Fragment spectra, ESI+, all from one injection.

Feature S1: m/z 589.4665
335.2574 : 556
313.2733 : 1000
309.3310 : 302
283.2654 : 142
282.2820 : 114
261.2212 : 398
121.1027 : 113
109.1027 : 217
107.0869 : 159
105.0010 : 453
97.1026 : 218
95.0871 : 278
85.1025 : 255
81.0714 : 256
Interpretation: No formula scored well. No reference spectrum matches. RT = 6.7 min

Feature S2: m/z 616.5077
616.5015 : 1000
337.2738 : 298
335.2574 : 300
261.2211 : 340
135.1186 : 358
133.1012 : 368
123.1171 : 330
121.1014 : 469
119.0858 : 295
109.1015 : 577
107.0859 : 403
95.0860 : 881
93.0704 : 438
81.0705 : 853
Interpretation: By mass alone: 133.1012 C10H13+, 123.1171 C9H15+, 121.1014 C9H13+, 119.0858 C9H11+, 109.1015 C8H13+, 107.0859 C8H11+, 95.0860 C7H11+, 93.0704 C7H9+, 81.0705 C6H9+. No formula scored well. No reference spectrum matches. RT = 6.5 min

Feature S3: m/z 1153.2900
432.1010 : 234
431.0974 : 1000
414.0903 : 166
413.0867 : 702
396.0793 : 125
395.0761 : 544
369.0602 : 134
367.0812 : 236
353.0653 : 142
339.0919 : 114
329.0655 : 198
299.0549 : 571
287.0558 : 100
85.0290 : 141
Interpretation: By mass alone: 85.0290 C4H5O2+. No formula scored well. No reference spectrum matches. RT = 2.8 min

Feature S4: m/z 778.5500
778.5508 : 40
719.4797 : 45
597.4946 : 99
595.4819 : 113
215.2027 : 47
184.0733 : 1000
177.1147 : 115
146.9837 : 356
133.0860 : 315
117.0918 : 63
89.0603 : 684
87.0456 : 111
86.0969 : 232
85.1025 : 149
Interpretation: By mass alone: 117.0918 C6H13O2+, 89.0603 C4H9O2+, 86.0969 C5H12N+. Commonly read as 89.0603 (polyethylene glycol unit), though other structures fit. No formula scored well. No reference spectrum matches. RT = 5.0 min

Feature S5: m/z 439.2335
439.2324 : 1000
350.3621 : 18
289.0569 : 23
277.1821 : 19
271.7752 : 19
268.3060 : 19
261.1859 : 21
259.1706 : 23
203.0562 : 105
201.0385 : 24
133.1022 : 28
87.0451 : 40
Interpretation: Precursor loses C6H10O5 to 277.1821, C6H12O6 to 259.1706. By mass alone: 133.1022 C10H13+. No formula scored well. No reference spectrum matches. RT = 3.0 min

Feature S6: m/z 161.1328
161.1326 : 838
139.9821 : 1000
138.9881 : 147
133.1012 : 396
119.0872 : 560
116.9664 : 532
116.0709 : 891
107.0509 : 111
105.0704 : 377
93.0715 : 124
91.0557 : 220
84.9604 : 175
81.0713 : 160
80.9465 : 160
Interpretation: Ion formula C12H17+; adduct and structure open. This ion alone may not settle the call. Much of the strong signal is not assigned to this ion. RT = 3.8 min

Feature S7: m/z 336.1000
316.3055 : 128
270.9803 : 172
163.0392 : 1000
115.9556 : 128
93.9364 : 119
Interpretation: Candidate ion formulas, none certain: C16H19NO5P+, score 0.13. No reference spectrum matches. RT = 1.1 min

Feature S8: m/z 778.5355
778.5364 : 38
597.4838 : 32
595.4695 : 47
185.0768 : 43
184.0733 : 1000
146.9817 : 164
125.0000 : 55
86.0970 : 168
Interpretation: Tentative composition C42H78NNaO8P+. A better scan would help confirm this. RT = 5.7 min.
Peaks:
- 86.0970 = C5H12N+
- 146.9817 = C2H5NaO4P+
- 778.5364 = precursor

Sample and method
Species: Zea mays
Instrument: Q-Exactive
Study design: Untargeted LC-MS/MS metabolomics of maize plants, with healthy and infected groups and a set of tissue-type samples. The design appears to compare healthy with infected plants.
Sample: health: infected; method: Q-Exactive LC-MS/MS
Study: 3D-Maize I
